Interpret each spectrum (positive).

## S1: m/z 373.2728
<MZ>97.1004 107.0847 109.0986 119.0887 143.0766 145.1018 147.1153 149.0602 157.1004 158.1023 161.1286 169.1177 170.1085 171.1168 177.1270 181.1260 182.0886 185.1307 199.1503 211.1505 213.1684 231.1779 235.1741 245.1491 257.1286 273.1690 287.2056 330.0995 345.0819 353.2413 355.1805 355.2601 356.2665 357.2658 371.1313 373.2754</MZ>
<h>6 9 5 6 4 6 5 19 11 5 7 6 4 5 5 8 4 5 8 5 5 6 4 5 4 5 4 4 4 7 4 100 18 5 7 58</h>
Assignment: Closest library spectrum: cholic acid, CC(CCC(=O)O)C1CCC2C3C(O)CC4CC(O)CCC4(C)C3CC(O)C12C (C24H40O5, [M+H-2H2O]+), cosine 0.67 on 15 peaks; too weak to name it. Losses from the precursor: H2O to 355.2601. Low-mass fragments fit 171.1168 C13H15+, 157.1004 C12H13+, 107.0847 C8H11+, 97.1004 C7H13+. tR 224 s.

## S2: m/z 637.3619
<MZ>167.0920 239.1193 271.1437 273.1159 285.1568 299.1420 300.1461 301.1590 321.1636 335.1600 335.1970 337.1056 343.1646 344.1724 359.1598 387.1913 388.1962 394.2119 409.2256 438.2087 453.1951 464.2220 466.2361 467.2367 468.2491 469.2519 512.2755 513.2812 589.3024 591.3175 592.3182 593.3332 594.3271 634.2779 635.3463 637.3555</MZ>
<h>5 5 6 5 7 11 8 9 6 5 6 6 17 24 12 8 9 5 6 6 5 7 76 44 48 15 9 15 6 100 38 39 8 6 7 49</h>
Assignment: Ion formula probably C35H49N4O7+. tR 227 s.
Assigned peaks: 167.0920: C7H11N4O+ | 271.1437: C16H19N2O2+ | 299.1420: C22H19O+ | 301.1590: C22H21O+ | 335.1600: C17H23N2O5+ | 335.1970: C18H27N2O4+ | 343.1646: C19H23N2O4+ | 344.1724: C19H24N2O4+• | 359.1598: C19H23N2O5+ | 387.1913: C21H27N2O5+ | 394.2119: C23H28N3O3+ | 513.2812: C30H41O7+ | 589.3024: C33H41N4O6+ (loss of C2H8O) | 591.3175: C33H43N4O6+ (loss of C2H6O) | 593.3332: C33H45N4O6+ (loss of C2H4O) | 637.3555: precursor

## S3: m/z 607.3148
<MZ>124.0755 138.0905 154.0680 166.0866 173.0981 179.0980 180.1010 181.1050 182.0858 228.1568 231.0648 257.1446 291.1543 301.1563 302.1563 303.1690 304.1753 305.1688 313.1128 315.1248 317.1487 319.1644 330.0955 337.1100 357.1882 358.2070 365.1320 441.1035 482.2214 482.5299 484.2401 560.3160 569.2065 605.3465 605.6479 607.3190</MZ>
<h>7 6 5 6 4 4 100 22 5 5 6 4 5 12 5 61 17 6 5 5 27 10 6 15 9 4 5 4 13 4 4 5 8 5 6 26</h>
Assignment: Ion C33H43N4O7+, likely [M+H]+ of C33H42N4O7; structure open. Class: Tetrapyrroles and derivatives. tR 224 s.
Assigned peaks: 124.0755: C7H10NO+ | 138.0905: C8H12NO+ | 180.1010: C10H14NO2+ | 257.1446: C7H21N4O6+ | 291.1543: C12H23N2O6+ | 303.1690: C17H23N2O3+ | 305.1688: C13H25N2O6+ | 313.1128: C12H17N4O6+ | 317.1487: C17H21N2O4+ | 319.1644: C17H23N2O4+ | 330.0955: C17H16NO6+ | 357.1882: C18H29O7+ | 365.1320: C17H21N2O7+ | 484.2401: C26H34N3O6+

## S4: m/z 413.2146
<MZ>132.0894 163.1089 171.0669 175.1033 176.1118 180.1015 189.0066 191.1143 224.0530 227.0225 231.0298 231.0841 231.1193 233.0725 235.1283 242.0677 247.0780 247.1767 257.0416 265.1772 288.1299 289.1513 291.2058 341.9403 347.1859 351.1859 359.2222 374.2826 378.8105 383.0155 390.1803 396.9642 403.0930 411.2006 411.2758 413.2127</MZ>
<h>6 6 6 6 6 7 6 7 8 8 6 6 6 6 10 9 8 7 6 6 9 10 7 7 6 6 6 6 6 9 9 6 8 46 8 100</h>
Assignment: Ion formula C19H34NaO8+; adduct and structure open. Another ion of the same compound would help confirm this. tR 228 s.

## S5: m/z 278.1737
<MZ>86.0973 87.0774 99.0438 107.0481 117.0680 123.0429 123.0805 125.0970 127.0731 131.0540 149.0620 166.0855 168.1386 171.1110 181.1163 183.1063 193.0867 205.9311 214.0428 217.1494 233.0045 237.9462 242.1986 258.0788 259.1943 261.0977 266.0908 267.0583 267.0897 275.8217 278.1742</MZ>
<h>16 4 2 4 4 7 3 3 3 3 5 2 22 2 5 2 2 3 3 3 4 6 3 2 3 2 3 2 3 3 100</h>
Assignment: Ion formula C16H24NO3+; adduct and structure open. This scan alone may not settle the call. tR 222 s.

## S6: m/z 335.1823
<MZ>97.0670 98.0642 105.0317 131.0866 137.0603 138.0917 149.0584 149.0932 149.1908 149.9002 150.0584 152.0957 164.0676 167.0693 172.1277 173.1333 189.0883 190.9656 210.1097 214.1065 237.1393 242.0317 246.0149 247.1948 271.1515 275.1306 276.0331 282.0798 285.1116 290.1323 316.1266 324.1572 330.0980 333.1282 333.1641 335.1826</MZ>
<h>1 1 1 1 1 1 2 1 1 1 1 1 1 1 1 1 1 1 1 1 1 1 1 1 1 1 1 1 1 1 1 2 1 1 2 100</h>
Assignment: Ion formula probably C17H28NaO5+. Another ion of the same compound would help confirm this. tR 221 s.

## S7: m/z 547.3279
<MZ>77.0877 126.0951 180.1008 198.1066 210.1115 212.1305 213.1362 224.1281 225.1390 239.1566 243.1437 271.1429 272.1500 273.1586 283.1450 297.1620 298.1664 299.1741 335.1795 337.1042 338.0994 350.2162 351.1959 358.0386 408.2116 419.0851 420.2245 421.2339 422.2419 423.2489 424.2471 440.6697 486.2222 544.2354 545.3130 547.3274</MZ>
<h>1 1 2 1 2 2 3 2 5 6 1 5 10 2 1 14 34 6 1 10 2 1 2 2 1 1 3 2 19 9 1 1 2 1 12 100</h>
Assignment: Ion C32H43N4O4+, likely [M+H]+ of C32H42N4O4; structure open. This scan alone may not settle the call. tR 223 s.
Assigned peaks: 180.1008: C10H14NO2+ | 210.1115: C11H16NO3+ | 224.1281: C12H18NO3+ | 271.1429: C16H19N2O2+ | 272.1500: C16H20N2O2+• | 273.1586: C16H21N2O2+ | 297.1620: C23H21+ | 298.1664: C18H22N2O2+• | 299.1741: C18H23N2O2+ | 337.1042: C18H15N3O4+• | 420.2245: C25H30N3O3+ | 422.2419: C25H32N3O3+ | 423.2489: C25H33N3O3+• | 547.3274: precursor

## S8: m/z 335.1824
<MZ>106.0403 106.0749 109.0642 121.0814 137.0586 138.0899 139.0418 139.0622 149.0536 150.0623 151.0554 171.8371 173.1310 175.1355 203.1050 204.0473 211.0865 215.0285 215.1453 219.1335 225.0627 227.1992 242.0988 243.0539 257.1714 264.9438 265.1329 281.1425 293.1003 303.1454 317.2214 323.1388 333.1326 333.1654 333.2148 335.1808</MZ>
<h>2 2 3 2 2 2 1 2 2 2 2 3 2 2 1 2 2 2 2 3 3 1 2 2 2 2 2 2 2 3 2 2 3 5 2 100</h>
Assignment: Ion formula probably C17H28NaO5+. Another ion of the same compound would help confirm this. tR 220 s.

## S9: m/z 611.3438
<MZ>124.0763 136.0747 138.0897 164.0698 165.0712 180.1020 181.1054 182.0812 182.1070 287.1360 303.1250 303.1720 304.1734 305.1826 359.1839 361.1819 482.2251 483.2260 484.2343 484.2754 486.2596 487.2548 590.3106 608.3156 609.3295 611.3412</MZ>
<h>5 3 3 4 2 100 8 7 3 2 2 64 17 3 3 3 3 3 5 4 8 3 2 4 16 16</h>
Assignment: Ion C33H47N4O7+, likely [M+H]+ of C33H46N4O7; structure open. Class: Tetrapyrroles and derivatives. tR 228 s.
Assigned peaks: 164.0698: C9H10NO2+ | 180.1020: C10H14NO2+ | 182.0812: C9H12NO3+ | 611.3412: precursor

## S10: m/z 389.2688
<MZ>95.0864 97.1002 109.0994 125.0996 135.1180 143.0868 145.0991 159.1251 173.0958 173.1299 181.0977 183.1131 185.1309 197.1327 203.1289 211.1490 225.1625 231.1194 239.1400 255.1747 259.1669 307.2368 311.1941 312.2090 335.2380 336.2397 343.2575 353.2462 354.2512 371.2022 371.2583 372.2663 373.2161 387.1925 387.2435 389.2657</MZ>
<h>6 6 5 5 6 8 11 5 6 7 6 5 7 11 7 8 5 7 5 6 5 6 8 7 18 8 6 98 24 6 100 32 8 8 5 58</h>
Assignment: Ion formula C24H37O4+; adduct and structure open. Class: Steroids and steroid derivatives. This scan alone may not settle the call. tR 225 s.
Assigned peaks: 97.1002: C7H13+ | 173.0958: C12H13O+ | 185.1309: C14H17+ | 197.1327: C15H17+ | 225.1625: C17H21+ | 255.1747: C18H23O+ | 259.1669: C17H23O2+ | 353.2462: C24H33O2+ (loss of 2 H2O) | 371.2583: C24H35O3+ (loss of H2O) | 372.2663: C24H36O3+• | 389.2657: precursor
Chance of each structure: 3,12-Diketocholanic acid, CC(CCC(=O)O)C1CCC2C3CCC4CC(=O)CCC4(C)C3CC(=O)C12C as [M+H]+ 30% | CC(CCC(=O)O)C1CCC2C3C(O)C(O)C4CC(O)CCC4(C)C3CC(O)C12C as [M+H-2H2O]+ 12% | 9(11),(5beta)-Cholenic acid-3alpha-ol-12-one, CC(CCC(=O)O)C1CCC2C3CCC4CC(O)CCC4(C)C3=CC(=O)C12C as [M+H]+ 9% | other 49%

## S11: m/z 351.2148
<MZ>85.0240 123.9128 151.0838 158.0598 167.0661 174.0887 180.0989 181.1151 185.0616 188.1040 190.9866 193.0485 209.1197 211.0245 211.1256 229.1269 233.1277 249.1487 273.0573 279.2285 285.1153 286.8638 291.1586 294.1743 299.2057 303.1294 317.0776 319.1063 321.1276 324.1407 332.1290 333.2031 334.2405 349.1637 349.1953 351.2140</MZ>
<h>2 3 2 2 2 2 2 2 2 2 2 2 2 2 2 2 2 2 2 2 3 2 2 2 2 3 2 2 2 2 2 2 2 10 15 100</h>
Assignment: Ion formula probably C20H31O5+. This scan alone may not settle the call. tR 219 s.

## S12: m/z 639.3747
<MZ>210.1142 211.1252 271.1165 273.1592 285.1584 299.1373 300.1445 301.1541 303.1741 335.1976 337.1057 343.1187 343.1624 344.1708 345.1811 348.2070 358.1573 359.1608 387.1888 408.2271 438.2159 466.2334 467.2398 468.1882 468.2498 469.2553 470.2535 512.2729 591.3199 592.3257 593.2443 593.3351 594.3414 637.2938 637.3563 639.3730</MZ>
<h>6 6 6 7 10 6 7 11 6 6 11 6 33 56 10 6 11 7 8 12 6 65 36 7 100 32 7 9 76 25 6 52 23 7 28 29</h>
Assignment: Ion C35H51N4O7+, likely [M+H]+ of C35H50N4O7; structure open. tR 228 s.
Assigned peaks: 273.1592: C16H21N2O2+ | 285.1584: C17H21N2O2+ | 299.1373: C17H19N2O3+ | 300.1445: C14H22NO6+ | 301.1541: C17H21N2O3+ | 303.1741: C22H23O+ | 343.1187: C20H15N4O2+ | 343.1624: C19H23N2O4+ | 345.1811: C19H25N2O4+ | 387.1888: C21H27N2O5+ | 408.2271: C24H30N3O3+ | 467.2398: C28H35O6+ | 512.2729: C28H38N3O6+ | 639.3730: precursor

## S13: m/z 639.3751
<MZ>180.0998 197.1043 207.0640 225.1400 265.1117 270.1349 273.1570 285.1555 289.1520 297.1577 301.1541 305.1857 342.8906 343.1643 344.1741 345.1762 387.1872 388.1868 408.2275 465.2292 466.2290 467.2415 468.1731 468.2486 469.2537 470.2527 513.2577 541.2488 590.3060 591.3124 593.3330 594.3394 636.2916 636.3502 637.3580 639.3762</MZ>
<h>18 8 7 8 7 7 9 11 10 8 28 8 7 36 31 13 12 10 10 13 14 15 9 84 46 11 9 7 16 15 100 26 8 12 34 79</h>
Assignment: Ion C35H51N4O7+, likely [M+H]+ of C35H50N4O7; structure open. Class: Tetrapyrroles and derivatives. tR 219 s.
Assigned peaks: 180.0998: C8H12N4O+• | 207.0640: C11H11O4+ | 285.1555: C12H21N4O4+ | 289.1520: C16H21N2O3+ | 297.1577: C18H21N2O2+ | 301.1541: C17H21N2O3+ | 305.1857: C17H25N2O3+ | 343.1643: C19H23N2O4+ | 344.1741: C22H22N3O+ | 387.1872: C16H27N4O7+ | 408.2275: C24H30N3O3+ | 467.2415: C28H35O6+ | 468.1731: C24H26N3O7+ | 468.2486: C26H34N3O5+ | 469.2537: C26H35N3O5+• | 513.2577: C28H37N2O7+ | 591.3124: C33H43N4O6+ (loss of C2H8O) | 593.3330: C33H45N4O6+ (loss of C2H6O) | 639.3762: precursor

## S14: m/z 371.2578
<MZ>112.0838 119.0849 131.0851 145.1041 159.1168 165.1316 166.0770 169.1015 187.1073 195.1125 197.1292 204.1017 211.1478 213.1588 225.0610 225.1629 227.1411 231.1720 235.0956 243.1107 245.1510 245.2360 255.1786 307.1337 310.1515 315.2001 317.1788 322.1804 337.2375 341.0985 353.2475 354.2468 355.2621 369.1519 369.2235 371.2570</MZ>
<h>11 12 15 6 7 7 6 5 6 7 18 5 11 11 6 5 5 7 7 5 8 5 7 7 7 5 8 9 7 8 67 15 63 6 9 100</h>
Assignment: Ion formula C24H35O3+; adduct and structure open. tR 225 s.

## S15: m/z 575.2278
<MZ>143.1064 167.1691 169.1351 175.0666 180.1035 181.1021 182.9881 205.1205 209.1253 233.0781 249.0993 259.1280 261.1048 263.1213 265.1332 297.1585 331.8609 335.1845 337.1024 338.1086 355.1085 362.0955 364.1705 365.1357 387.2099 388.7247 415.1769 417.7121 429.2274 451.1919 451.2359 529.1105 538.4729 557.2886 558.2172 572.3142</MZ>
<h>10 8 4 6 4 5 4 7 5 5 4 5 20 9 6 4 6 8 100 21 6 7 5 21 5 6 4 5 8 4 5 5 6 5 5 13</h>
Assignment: Ion formula probably C31H36NaO9+. This scan alone may not settle the call. tR 229 s.
Assigned peaks: 143.1064: C8H15O2+ | 205.1205: C13H17O2+ | 233.0781: C11H14NaO4+ | 259.1280: C14H20NaO3+ | 335.1845: C19H27O5+ | 337.1024: C18H18NaO5+ | 387.2099: C30H27+ | 429.2274: C25H33O6+

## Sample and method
Sample origin: Homo sapiens
Mass spectrometer: maXis
Material: feces
Data set: Danone fermentation study
Keywords: fecal, fermentation, fermented foods
